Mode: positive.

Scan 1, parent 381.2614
High, over 50% at m/z 381.261 [C20H38NaO5+ (precursor)]; 171.062 [C6H12NaO4+].
Mid, 15 to 50% at m/z 173.078 [C6H14NaO4+].
Low, up to 15% at m/z 172.066.
ID: Ion formula probably C20H38NaO5+. Retention time: 5.8 min.

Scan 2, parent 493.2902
High, over 50% at m/z 251.066 [C7H17NaO6P+].
Mid, 15 to 50% at m/z 493.291 [C22H47NaO8P+ (precursor)]; 363.191 [C15H33NaO6P+]; 171.099 [C7H16NaO3+]; 381.165.
Low, up to 15% at m/z 120.966; 252.068; 364.193; 153.089 [C7H14NaO2+].
ID: C22H47NaO8P+; most likely C22H47O8P as [M+Na]+. No structure assigned. Retention time: 7.1 min.

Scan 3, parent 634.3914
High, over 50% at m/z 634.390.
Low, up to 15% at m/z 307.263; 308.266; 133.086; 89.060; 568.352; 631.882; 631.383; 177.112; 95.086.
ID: By mass alone: 133.086 C6H13O3+, 95.086 C7H11+, 89.060 C4H9O2+. Possible markers: 133.086 (polyethylene glycol unit). Formula: undetermined. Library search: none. Retention time: 6.7 min.

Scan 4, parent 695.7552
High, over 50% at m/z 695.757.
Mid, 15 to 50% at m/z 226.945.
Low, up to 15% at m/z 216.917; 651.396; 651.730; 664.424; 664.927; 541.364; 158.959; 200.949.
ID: Reads as inorganic or metal-containing ion. Retention time: 9.1 min.

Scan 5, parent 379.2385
High, over 50% at m/z 105.033 [C7H5O+].
Mid, 15 to 50% at m/z 258.184 [C17H24NO+]; 122.060 [C7H8NO+]; 137.132 [C10H17+].
Low, up to 15% at m/z 379.239 [C24H31N2O2+ (precursor)]; 259.187; 106.035; 138.136; 134.061; 95.085 [C7H11+].
ID: Tentatively N-[(5-benzamido-1,3,3-trimethylcyclohexyl)methyl]benzamide, CC1(C)CC(NC(=O)c2ccccc2)CC(C)(CNC(=O)c2ccccc2)C1 (C24H30N2O2, [M+H]+). Retention time: 5.9 min.
Possible structures for C24H30N2O2 [M+H]+ (probability): N-[(5-benzamido-1,3,3-trimethylcyclohexyl)methyl]benzamide, CC1(C)CC(NC(=O)c2ccccc2)CC(C)(CNC(=O)c2ccccc2)C1: 65%; N-[4-(2-benzamidopropan-2-yl)-1-methylcyclohexyl]benzamide, CC1(NC(=O)c2ccccc2)CCC(C(C)(C)NC(=O)c2ccccc2)CC1: 4%; not listed: 31%

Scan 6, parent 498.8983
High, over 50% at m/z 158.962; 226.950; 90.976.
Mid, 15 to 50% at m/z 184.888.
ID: Reads as inorganic or metal-containing ion. Retention time: 9.8 min.

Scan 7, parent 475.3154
High, over 50% at m/z 251.066 [C7H17NaO6P+].
Mid, 15 to 50% at m/z 171.099 [C7H16NaO3+]; 363.191; 475.318 [C23H49NaO6P+ (precursor)]; 120.965.
Low, up to 15% at m/z 252.069; 200.954; 153.088 [C7H14NaO2+].
ID: C23H49NaO6P+; most likely C23H49O6P as [M+Na]+. No structure assigned. Retention time: 8.5 min.

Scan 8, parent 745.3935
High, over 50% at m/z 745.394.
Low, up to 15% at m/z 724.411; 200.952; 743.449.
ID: Ion formula probably C43H54N4NaO6+. This ion alone may not settle the call. Retention time: 6.0 min.

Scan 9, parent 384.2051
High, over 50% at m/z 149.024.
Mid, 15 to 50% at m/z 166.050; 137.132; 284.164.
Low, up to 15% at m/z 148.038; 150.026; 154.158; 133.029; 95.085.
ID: By mass alone: 154.158 C10H20N+, 137.132 C10H17+. Formula: undetermined. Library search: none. Retention time: 5.8 min.

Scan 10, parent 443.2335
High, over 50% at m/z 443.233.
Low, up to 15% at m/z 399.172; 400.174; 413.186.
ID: The ion is C28H31N2O3+. This scan alone may not settle the call. Retention time: 5.7 min.

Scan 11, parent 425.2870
High, over 50% at m/z 425.288 [C22H42NaO6+ (precursor)]; 215.088 [C8H16NaO5+].
Low, up to 15% at m/z 217.103 [C8H18NaO5+]; 216.093; 321.236.
ID: C22H42NaO6+; most likely C22H42O6 as [M+Na]+. No structure assigned. Retention time: 5.9 min.

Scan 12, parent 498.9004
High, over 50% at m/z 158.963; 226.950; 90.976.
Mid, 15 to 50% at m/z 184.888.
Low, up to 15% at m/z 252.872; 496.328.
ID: Probably not a sample metabolite as such: salt cluster ion, C7H3O10F6Na6+. Retention time: 9.8 min.

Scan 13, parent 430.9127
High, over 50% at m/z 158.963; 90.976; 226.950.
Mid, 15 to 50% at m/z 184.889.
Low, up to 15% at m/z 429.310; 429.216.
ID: Probably not a sample metabolite as such: salt cluster ion, C6H6O12Na7+. Retention time: 9.7 min.

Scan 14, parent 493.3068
High, over 50% at m/z 493.305 [C30H41N2O4+ (precursor)].
Low, up to 15% at m/z 307.262 [C20H35O2+]; 95.084; 133.085; 109.100 [C8H13+]; 308.265; 81.069 [C6H9+].
ID: Ion formula probably C30H41N2O4+. This scan alone may not settle the call. Retention time: 7.9 min.

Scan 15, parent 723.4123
High, over 50% at m/z 723.412 [C43H55N4O6+ (precursor)].
Mid, 15 to 50% at m/z 258.185 [C17H24NO+]; 154.159 [C10H20N+]; 137.132 [C10H17+]; 448.224; 466.234; 602.360.
Low, up to 15% at m/z 405.219; 449.211 [C31H29O3+]; 302.177 [C21H22N2+•].
ID: C43H55N4O6+; most likely C43H54N4O6 as [M+H]+. No structure assigned. Retention time: 6.0 min.

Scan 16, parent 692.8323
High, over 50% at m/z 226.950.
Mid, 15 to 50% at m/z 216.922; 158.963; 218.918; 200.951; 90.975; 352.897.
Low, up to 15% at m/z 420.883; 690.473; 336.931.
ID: Reads as inorganic or metal-containing ion. Retention time: 9.9 min.

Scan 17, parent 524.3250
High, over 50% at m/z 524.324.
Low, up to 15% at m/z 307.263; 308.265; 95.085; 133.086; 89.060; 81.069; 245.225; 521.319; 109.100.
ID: By mass alone: 109.100 C8H13+, 95.085 C7H11+, 89.060 C4H9O2+. Formula: undetermined. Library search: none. Retention time: 6.8 min.

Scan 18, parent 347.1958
High, over 50% at m/z 235.070 [C7H17NaO5P+]; 171.099.
Mid, 15 to 50% at m/z 104.971 [H3NaO3P+].
Low, up to 15% at m/z 347.196 [C15H33NaO5P+ (precursor)]; 153.088 [C7H14NaO2+]; 199.168 [C12H23O2+]; 172.103; 236.073.
ID: Ion formula probably C15H33NaO5P+. Retention time: 6.2 min.

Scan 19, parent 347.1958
High, over 50% at m/z 235.071 [C7H17NaO5P+]; 171.098.
Mid, 15 to 50% at m/z 104.971 [H3NaO3P+].
Low, up to 15% at m/z 153.090 [C9H13O2+]; 347.197 [C15H33NaO5P+ (precursor)]; 172.101; 73.063.
ID: Ion formula probably C15H33NaO5P+. Retention time: 6.4 min.

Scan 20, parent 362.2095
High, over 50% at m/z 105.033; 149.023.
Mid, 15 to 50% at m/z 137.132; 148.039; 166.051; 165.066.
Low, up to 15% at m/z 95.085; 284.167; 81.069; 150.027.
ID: By mass alone: 137.132 C10H17+, 95.085 C7H11+. Formula: undetermined. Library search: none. Retention time: 6.0 min.

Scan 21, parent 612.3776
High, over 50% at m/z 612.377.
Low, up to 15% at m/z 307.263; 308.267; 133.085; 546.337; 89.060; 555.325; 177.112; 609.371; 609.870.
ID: By mass alone: 133.085 C6H13O3+, 89.060 C4H9O2+. Possible markers: 133.085 (polyethylene glycol unit). Formula: undetermined. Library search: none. Retention time: 6.7 min.

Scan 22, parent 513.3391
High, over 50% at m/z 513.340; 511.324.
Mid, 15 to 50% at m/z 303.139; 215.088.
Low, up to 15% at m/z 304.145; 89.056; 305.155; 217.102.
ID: Ion formula probably C26H50NaO8+. Retention time: 5.9 min.

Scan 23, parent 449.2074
High, over 50% at m/z 149.024 [C8H5O3+].
Mid, 15 to 50% at m/z 449.210 [C26H29N2O5+ (precursor)]; 137.132 [C10H17+]; 166.050 [C8H8NO3+].
Low, up to 15% at m/z 150.028; 178.049 [C9H8NO3+]; 302.176; 431.197 [C26H27N2O4+ (loss of H2O)]; 284.163 [C18H22NO2+]; 95.084 [C7H11+].
ID: Ion formula probably C26H29N2O5+. Retention time: 5.9 min.

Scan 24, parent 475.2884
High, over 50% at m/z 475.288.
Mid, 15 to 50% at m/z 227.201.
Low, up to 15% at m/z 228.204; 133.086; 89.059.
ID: Candidate ion formulas, none certain: C22H44NaO9+ (65% of fragment height). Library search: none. Retention time: 6.9 min.

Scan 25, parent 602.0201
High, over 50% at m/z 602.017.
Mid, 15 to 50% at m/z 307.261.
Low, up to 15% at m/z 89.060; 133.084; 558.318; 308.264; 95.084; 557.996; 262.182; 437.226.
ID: By mass alone: 89.060 C4H9O2+. Possible markers: 89.060 (polyethylene glycol unit). Formula: undetermined. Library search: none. Retention time: 6.6 min.

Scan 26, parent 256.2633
High, over 50% at m/z 256.263 [C16H34NO+ (precursor)].
Low, up to 15% at m/z 88.075 [C4H10NO+]; 102.091 [C5H12NO+]; 158.154 [C9H20NO+ (loss of C7H14)]; 214.215 [C13H28NO+ (loss of C3H6)]; 100.076 [C5H10NO+]; 116.104; 74.060 [C3H8NO+]; 186.183; 130.120.
ID: [M+H]+ of C16H33NO; probably Palmitamide, CCCCCCCCCCCCCCCC(N)=O or a near isomer. Retention time: 7.7 min.
Possible structures for C16H33NO [M+H]+ (probability): Palmitamide, CCCCCCCCCCCCCCCC(N)=O: 73%; not listed: 27%

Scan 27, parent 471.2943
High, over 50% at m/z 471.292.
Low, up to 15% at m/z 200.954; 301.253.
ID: Ion formula probably C25H43O8+. This scan alone may not settle the call. Retention time: 7.9 min.

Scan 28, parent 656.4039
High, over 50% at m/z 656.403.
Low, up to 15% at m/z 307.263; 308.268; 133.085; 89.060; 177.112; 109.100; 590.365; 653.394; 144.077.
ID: By mass alone: 144.077 C5H10N3O2+, 109.100 C8H13+, 89.060 C4H9O2+. Formula: undetermined. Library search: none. Retention time: 6.7 min.

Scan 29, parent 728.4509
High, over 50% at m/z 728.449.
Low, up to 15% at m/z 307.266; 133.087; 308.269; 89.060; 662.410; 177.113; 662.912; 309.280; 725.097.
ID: By mass alone: 89.060 C4H9O2+. Possible markers: 89.060 (polyethylene glycol unit). Formula: undetermined. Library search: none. Retention time: 7.5 min.

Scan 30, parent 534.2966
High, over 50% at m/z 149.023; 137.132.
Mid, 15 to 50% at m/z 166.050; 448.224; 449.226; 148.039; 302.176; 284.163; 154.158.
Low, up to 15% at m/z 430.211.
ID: By mass alone: 154.158 C10H20N+, 137.132 C10H17+. Candidate ion formulas, none certain: C31H40N3O5+ (77% of fragment height). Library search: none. Retention time: 6.2 min.

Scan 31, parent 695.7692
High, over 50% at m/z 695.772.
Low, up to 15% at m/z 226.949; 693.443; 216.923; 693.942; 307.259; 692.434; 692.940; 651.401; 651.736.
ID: Reads as inorganic or metal-containing ion. This scan alone may not settle the call. Retention time: 8.5 min.

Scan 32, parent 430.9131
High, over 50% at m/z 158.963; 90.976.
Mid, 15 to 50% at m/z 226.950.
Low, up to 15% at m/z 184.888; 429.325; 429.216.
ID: Probably not a sample metabolite as such: salt cluster ion, C6H6O12Na7+. Retention time: 9.6 min.

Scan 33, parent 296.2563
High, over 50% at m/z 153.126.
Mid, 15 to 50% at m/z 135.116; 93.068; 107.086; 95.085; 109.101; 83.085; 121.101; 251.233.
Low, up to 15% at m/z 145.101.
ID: Neutral losses: CH3NO to 251.233. By mass alone: 121.101 C9H13+, 109.101 C8H13+, 95.085 C7H11+. Formula: undetermined. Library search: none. Retention time: 6.6 min.

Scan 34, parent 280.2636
High, over 50% at m/z 95.085 [C7H11+]; 81.070 [C6H9+]; 109.101 [C8H13+].
Mid, 15 to 50% at m/z 105.069 [C8H9+]; 91.054 [C7H7+]; 119.085 [C9H11+]; 83.086 [C6H11+]; 93.070 [C7H9+]; 133.101 [C10H13+]; 123.117 [C9H15+].
ID: Tentatively the lipid FA 18:2 amide (C18H33NO, [M+H]+). Retention time: 7.5 min.

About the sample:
Source given for the study: Marine Sediment
Acquired on: impact
Method: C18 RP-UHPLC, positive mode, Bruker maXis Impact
Material: marine reef sediment
Extract: 50% methanol
Study: SEED Sediment Samples Dec 2018
Keywords: Marine Sediment, Reef, Soil
